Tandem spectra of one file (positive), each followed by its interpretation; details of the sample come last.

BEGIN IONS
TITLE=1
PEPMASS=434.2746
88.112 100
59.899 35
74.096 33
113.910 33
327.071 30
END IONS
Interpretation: Ion formula probably C21H40NO8+. The spectrum may be mixed. Retention 1587 s. Collision energy 30.
Assigned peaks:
74.096 = C4H12N+
88.112 = C5H14N+

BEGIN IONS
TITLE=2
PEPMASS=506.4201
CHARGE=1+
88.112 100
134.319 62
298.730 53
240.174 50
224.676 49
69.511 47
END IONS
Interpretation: Ion formula probably C31H56NO4+. Much of the strong signal is not assigned to this ion. Retention 1450 s. Collision energy 30.

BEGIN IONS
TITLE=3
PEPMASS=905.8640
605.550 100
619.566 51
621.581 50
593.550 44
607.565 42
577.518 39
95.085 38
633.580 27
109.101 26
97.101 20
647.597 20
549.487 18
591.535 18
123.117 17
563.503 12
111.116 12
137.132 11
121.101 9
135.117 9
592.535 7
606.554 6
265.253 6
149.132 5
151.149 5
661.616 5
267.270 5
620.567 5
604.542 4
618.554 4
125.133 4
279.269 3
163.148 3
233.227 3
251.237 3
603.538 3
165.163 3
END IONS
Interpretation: Ion formula probably C57H113N2O5+. Another ion of the same compound would help confirm this. The spectrum may be mixed. Retention 1293 s. Collision energy 30.
Assigned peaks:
95.085 = C7H11+
97.101 = C7H13+
109.101 = C8H13+
111.116 = C8H15+
121.101 = C9H13+
123.117 = C9H15+
135.117 = C10H15+
137.132 = C10H17+
149.132 = C11H17+
151.149 = C11H19+
265.253 = C18H33O+
549.487 = C35H65O4+
563.503 = C36H67O4+
577.518 = C37H69O4+
591.535 = C38H71O4+
593.550 = C38H73O4+
605.550 = C39H73O4+
607.565 = C39H75O4+
619.566 = C40H75O4+
621.581 = C40H77O4+
633.580 = C41H77O4+
647.597 = C42H79O4+

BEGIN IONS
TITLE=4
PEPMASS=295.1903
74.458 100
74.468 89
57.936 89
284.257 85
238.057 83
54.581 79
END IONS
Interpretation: Ion formula probably C17H27O4+. Much of the strong signal is not assigned to this ion. The spectrum may be mixed. Retention 1529 s. Collision energy 30.

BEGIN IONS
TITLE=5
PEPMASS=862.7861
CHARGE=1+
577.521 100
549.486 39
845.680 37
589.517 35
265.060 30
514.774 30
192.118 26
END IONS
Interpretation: Ion formula probably C54H104NO6+. Retention 1343 s. Collision energy 30.

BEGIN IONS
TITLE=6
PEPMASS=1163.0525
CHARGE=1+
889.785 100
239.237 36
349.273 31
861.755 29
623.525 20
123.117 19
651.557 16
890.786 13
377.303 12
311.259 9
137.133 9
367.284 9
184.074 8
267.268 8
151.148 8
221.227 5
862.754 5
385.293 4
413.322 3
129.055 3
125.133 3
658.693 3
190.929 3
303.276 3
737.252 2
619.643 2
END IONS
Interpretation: Small ions: 151.148 C11H19+, 137.133 C10H17+, 123.117 C9H15+. Formula: undetermined. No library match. Retention 1334 s. Collision energy 30.

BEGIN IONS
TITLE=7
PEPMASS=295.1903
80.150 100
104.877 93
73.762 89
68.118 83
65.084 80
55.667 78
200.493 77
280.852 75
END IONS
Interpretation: Ion formula probably C17H27O4+. Much of the strong signal is not assigned to this ion. The spectrum may be mixed. Retention 1388 s. Collision energy 30.

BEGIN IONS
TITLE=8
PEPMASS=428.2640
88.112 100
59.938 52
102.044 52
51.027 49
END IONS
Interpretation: Ion formula probably C22H38NO7+. Much of the strong signal is not assigned to this ion. The spectrum may be mixed. Retention 1681 s. Collision energy 30.

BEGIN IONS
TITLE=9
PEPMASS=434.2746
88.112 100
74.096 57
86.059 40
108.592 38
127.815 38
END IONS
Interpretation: Ion formula probably C21H40NO8+. The spectrum may be mixed. Retention 1674 s. Collision energy 30.
Assigned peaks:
74.096 = C4H12N+
86.059 = C4H8NO+
88.112 = C5H14N+

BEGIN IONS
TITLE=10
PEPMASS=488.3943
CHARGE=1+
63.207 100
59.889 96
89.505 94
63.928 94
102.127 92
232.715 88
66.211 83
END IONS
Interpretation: Ion formula probably C27H54NO6+. Much of the strong signal is not assigned to this ion. Retention 1426 s. Collision energy 30.

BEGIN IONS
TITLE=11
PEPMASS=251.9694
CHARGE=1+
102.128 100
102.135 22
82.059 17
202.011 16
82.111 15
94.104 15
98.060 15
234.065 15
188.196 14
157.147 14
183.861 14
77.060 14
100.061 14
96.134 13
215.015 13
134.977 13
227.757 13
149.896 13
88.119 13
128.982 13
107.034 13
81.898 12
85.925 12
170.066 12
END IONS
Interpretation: Formula: undetermined. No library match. Retention 1509 s. Collision energy 30.

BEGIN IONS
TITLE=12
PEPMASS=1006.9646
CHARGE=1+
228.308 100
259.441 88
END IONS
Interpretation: Ion formula probably C64H126NO6+. What was isolated is the M+2 isotope of that ion. Retention 1325 s. Collision energy 30.

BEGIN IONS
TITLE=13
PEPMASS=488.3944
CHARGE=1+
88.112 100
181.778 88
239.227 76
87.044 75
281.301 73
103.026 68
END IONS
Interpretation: Ion formula probably C27H54NO6+. Retention 1558 s. Collision energy 30.
Assigned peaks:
87.044 = C4H7O2+
88.112 = C5H14N+

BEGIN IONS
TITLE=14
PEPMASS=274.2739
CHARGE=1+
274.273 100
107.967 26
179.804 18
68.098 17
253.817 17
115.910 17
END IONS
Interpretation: Ion formula probably C16H36NO2+. Retention 1577 s. Collision energy 30.

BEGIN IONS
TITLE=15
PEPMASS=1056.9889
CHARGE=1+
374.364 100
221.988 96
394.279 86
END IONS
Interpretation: Ion formula probably C68H130NO6+. Much of the strong signal is not assigned to this ion. Retention 1297 s. Collision energy 30.

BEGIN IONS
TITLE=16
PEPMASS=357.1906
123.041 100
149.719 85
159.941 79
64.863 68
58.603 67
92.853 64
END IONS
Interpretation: Ion formula probably C18H29O7+. Another ion of the same compound would help confirm this. Much of the strong signal is not assigned to this ion. The spectrum may be mixed. Retention 1692 s. Collision energy 30.

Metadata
Species: Caenorhabditis elegans
Acquired on: Thermo Orbitrap ID-X Tribrid
Material: whole worms (day 1 adults)
Genotype: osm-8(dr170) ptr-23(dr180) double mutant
Time: day 1 adult
Medium: NGM plates with OP50, 51 mM NaCl
Method: positive mode lipidomics, C18
This injection: sample source: C.Elegans tissue
Data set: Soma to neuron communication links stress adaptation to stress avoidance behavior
